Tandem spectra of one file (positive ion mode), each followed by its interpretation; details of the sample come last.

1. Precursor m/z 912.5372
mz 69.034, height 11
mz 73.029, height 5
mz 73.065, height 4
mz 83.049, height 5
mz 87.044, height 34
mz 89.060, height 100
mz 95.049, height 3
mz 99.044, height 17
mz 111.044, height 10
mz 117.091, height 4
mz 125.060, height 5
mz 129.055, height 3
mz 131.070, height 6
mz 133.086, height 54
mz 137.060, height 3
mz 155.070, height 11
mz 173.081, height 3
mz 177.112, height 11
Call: Fragments with one fitting formula: 131.070 C6H11O3+, 89.060 C4H9O2+, 87.044 C4H7O2+, 69.034 C4H5O+. Retention time: 3.4 min.

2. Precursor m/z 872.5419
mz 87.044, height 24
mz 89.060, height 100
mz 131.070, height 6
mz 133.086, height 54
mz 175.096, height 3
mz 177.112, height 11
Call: Likely OCCOCCOCCOCCOCCOCCOCCOCCOCCOCCOCCOCCOCCOCCOCCOCCOCCOCCOCCO (C38H78O20, [M+NH4]+). Class: Organooxygen compounds. Retention time: 3.4 min.
Peak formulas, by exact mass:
  m/z 177.112 C8H17O4+ from *CCOCCOCCOCCO
  m/z 131.070 C6H11O3+
  m/z 89.060 C4H9O2+ from *CCOCCO
  m/z 87.044 C4H7O2+
Structure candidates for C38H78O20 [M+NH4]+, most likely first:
  OCCOCCOCCOCCOCCOCCOCCOCCOCCOCCOCCOCCOCCOCCOCCOCCOCCOCCOCCO, p=0.73
  other, p=0.27

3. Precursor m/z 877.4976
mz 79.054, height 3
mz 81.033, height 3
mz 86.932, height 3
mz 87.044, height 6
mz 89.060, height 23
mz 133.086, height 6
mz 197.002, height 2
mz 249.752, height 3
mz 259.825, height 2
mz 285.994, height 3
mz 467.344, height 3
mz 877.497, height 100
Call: [M+Na]+ of C38H78O20; best candidate, uncertain: OCCOCCOCCOCCOCCOCCOCCOCCOCCOCCOCCOCCOCCOCCOCCOCCOCCOCCOCCO. Class: Organooxygen compounds. Another ion of the same compound would help confirm this. Retention time: 3.4 min.
Peak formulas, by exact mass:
  m/z 877.497 precursor
  m/z 89.060 C4H9O2+
  m/z 87.044 C4H7O2+
  m/z 81.033 C5H5O+
  m/z 79.054 C6H7+

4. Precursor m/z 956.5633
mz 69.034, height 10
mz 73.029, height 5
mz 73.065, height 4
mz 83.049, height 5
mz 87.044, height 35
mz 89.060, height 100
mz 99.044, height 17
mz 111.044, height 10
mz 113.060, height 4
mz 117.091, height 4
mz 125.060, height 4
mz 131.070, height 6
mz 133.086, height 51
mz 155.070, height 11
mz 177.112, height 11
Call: Tentative composition C42H86NO22+. Retention time: 3.5 min.
Peak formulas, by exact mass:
  m/z 177.112 C8H17O4+
  m/z 155.070 C8H11O3+
  m/z 131.070 C6H11O3+
  m/z 125.060 C7H9O2+
  m/z 111.044 C6H7O2+
  m/z 99.044 C5H7O2+
  m/z 89.060 C4H9O2+
  m/z 87.044 C4H7O2+
  m/z 83.049 C5H7O+
  m/z 73.065 C4H9O+
  m/z 73.029 C3H5O2+
  m/z 69.034 C4H5O+
Structure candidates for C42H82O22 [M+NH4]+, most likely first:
  OCCOCCOCCOCCOCCOCCOCCOCCOCCOC1COC2C(OCCOCCOCCOCCOCCOCCOCCOCCOCCO)COC12 (in silico), p=0.11
  other, p=0.89

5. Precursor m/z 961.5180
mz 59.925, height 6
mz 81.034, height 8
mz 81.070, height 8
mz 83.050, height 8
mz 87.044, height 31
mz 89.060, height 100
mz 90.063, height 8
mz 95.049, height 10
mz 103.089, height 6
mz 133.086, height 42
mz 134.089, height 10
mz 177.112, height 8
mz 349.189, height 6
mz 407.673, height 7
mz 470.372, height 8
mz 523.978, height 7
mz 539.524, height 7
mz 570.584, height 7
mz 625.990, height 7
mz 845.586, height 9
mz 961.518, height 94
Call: Fragments with one fitting formula: 89.060 C4H9O2+, 87.044 C4H7O2+, 83.050 C5H7O+, 81.070 C6H9+, 81.034 C5H5O+. Retention time: 3.5 min.

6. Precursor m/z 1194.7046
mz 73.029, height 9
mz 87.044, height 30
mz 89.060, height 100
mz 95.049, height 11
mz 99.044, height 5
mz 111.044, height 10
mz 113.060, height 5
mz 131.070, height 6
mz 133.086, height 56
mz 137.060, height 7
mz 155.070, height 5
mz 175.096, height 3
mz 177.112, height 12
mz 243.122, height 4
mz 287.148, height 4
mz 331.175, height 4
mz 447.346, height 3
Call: C52H108NO28+; most likely C26H52O14 as [2M+NH4]+. No structure assigned. Another ion of the same compound would help confirm this. Retention time: 3.5 min.
Peak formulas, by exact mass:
  m/z 287.148 C14H23O6+
  m/z 177.112 C8H17O4+
  m/z 155.070 C8H11O3+
  m/z 137.060 C8H9O2+
  m/z 131.070 C6H11O3+
  m/z 113.060 C6H9O2+
  m/z 111.044 C6H7O2+
  m/z 99.044 C5H7O2+
  m/z 95.049 C6H7O+
  m/z 89.060 C4H9O2+
  m/z 87.044 C4H7O2+
  m/z 73.029 C3H5O2+

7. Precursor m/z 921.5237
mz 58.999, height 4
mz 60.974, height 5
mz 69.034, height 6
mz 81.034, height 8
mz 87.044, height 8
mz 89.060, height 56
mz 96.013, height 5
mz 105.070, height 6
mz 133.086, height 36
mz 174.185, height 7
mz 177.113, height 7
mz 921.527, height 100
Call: [M+Na]+ of C40H82O21; best candidate, uncertain: OCCOCCOCCOCCOCCOCCOCCOCCOCCOCCOCCOCCOCCOCCOCCOCCOCCOCCOCCOCCO. This scan alone may not settle the call. Retention time: 3.5 min.
Peak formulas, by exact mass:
  m/z 921.527 precursor
  m/z 105.070 C8H9+
  m/z 89.060 C4H9O2+
  m/z 87.044 C4H7O2+
  m/z 81.034 C5H5O+
  m/z 69.034 C4H5O+
Structure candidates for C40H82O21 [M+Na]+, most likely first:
  OCCOCCOCCOCCOCCOCCOCCOCCOCCOCCOCCOCCOCCOCCOCCOCCOCCOCCOCCOCCO, p=0.60
  other, p=0.40

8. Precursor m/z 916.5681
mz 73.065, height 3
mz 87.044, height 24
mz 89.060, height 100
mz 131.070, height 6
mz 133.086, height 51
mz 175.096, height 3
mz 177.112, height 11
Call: Likely OCCOCCOCCOCCOCCOCCOCCOCCOCCOCCOCCOCCOCCOCCOCCOCCOCCOCCOCCOCCO (C40H82O21, [M+NH4]+). Class: Organooxygen compounds. Retention time: 3.5 min.
Peak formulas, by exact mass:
  m/z 177.112 C8H17O4+ from *CCOCCOCCOCCO
  m/z 131.070 C6H11O3+
  m/z 89.060 C4H9O2+ from *CCOCCO
  m/z 87.044 C4H7O2+
Structure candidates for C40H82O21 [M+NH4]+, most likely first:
  OCCOCCOCCOCCOCCOCCOCCOCCOCCOCCOCCOCCOCCOCCOCCOCCOCCOCCOCCOCCO, p=0.77
  other, p=0.23

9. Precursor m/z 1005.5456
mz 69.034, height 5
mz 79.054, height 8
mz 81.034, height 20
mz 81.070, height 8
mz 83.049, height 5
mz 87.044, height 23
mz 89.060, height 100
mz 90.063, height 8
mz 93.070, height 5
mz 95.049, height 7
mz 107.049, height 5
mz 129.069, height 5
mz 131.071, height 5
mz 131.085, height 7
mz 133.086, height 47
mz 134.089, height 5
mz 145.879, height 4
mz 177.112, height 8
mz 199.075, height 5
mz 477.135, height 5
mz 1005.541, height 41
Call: Fragments with one fitting formula: 131.085 C10H11+, 131.071 C6H11O3+, 95.049 C6H7O+, 93.070 C7H9+, 89.060 C4H9O2+, 87.044 C4H7O2+, 81.070 C6H9+, 81.034 C5H5O+, 79.054 C6H7+, 69.034 C4H5O+. Retention time: 3.5 min.

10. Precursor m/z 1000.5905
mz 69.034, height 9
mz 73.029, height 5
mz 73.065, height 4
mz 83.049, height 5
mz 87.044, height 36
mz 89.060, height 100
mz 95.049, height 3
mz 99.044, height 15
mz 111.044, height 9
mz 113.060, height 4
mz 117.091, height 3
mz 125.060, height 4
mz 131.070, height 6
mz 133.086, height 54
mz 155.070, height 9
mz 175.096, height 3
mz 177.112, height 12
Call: Fragments with one fitting formula: 131.070 C6H11O3+, 89.060 C4H9O2+, 87.044 C4H7O2+, 73.029 C3H5O2+, 69.034 C4H5O+. Retention time: 3.5 min.

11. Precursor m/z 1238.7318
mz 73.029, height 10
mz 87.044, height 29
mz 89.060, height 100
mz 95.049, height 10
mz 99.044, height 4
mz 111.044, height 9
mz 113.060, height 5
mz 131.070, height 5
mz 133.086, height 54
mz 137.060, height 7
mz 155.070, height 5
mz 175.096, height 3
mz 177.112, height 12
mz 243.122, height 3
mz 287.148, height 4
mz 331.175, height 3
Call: Fragments with one fitting formula: 131.070 C6H11O3+, 89.060 C4H9O2+, 87.044 C4H7O2+, 73.029 C3H5O2+. Retention time: 3.5 min.

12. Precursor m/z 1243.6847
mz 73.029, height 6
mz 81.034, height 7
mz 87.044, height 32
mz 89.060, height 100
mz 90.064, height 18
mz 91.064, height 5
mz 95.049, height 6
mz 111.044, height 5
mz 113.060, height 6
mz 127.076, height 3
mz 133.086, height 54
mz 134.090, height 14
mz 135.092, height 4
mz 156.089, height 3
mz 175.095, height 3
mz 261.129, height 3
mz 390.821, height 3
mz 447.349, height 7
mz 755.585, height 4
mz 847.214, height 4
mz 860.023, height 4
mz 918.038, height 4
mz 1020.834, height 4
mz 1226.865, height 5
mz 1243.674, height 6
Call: Fragments with one fitting formula: 113.060 C6H9O2+, 95.049 C6H7O+, 89.060 C4H9O2+, 87.044 C4H7O2+, 81.034 C5H5O+, 73.029 C3H5O2+. Retention time: 3.5 min.

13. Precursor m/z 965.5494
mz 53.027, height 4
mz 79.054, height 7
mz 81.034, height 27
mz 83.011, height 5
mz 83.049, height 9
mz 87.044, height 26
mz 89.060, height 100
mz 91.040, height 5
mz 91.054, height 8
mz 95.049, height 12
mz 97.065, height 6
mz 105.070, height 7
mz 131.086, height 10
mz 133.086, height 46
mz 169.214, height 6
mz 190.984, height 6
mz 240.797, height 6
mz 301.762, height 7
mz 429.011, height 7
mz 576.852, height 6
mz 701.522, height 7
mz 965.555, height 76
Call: C44H85O22+; most likely C22H42O11 as [2M+H]+. No structure assigned. Another ion of the same compound would help confirm this. Retention time: 3.5 min.
Peak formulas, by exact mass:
  m/z 965.555 precursor
  m/z 701.522 C39H73O10+
  m/z 131.086 C10H11+
  m/z 105.070 C8H9+
  m/z 97.065 C6H9O+
  m/z 95.049 C6H7O+
  m/z 91.054 C7H7+
  m/z 89.060 C4H9O2+
  m/z 87.044 C4H7O2+
  m/z 83.049 C5H7O+
  m/z 81.034 C5H5O+
  m/z 79.054 C6H7+

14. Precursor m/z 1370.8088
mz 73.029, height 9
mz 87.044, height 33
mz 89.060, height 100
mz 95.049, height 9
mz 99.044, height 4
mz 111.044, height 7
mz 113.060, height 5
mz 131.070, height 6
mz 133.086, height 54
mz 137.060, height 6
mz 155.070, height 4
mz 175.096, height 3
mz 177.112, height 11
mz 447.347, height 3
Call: Fragments with one fitting formula: 89.060 C4H9O2+, 87.044 C4H7O2+, 73.029 C3H5O2+. Retention time: 3.6 min.

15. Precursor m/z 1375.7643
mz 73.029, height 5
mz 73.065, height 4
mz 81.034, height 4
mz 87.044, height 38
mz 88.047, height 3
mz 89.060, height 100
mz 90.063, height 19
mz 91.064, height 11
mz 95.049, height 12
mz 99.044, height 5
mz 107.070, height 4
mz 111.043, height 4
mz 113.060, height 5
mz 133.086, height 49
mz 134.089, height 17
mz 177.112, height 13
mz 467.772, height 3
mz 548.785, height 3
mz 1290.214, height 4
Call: Fragments with one fitting formula: 89.060 C4H9O2+, 87.044 C4H7O2+, 73.029 C3H5O2+. Retention time: 3.6 min.

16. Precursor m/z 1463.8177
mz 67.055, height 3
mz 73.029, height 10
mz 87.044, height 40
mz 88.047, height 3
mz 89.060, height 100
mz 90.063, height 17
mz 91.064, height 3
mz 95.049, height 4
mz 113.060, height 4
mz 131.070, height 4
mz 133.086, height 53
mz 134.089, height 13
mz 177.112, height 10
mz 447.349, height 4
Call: Fragments with one fitting formula: 89.060 C4H9O2+, 87.044 C4H7O2+, 73.029 C3H5O2+. Retention time: 3.7 min.

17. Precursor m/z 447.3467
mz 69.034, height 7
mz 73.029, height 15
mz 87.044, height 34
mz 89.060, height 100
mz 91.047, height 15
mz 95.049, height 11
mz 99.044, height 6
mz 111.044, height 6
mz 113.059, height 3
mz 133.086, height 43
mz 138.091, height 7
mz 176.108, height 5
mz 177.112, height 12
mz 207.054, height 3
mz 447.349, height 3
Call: Fragments with one fitting formula: 138.091 C8H12NO+, 99.044 C5H7O2+, 95.049 C6H7O+, 89.060 C4H9O2+, 87.044 C4H7O2+, 73.029 C3H5O2+, 69.034 C4H5O+. Retention time: 3.8 min.

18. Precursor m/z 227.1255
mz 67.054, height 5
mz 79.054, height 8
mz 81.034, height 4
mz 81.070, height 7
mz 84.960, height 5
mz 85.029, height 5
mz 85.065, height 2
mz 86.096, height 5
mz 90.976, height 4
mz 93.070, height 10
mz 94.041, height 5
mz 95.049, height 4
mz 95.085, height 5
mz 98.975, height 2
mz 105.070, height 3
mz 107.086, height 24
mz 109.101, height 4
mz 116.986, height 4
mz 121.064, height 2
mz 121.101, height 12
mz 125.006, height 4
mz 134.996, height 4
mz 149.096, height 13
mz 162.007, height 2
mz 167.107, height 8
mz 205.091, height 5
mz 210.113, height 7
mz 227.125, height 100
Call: Fragments with one fitting formula: 86.096 C5H12N+, 85.065 C5H9O+. Retention time: 4.1 min.

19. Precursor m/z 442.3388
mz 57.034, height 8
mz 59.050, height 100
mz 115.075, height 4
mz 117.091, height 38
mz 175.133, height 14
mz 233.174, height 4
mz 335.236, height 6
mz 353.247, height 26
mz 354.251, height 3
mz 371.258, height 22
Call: Tentative composition C21H48NO8+. Another ion of the same compound would help confirm this. Retention time: 4.2 min.
Peak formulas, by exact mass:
  m/z 233.174 C12H25O4+
  m/z 175.133 C9H19O3+
  m/z 117.091 C6H13O2+
  m/z 115.075 C6H11O2+
  m/z 59.050 C3H7O+
  m/z 57.034 C3H5O+

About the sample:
Organism or sample type: Homo sapiens
Acquired on: Q Exactive
Study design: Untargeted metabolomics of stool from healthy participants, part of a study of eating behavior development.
Material: stool
Method: C18 RP-UHPLC, Q Exactive, positive mode
Extract: ethanol-water (9:1)
Clinical group: healthy
Title: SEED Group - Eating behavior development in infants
Tags: Metabolomics
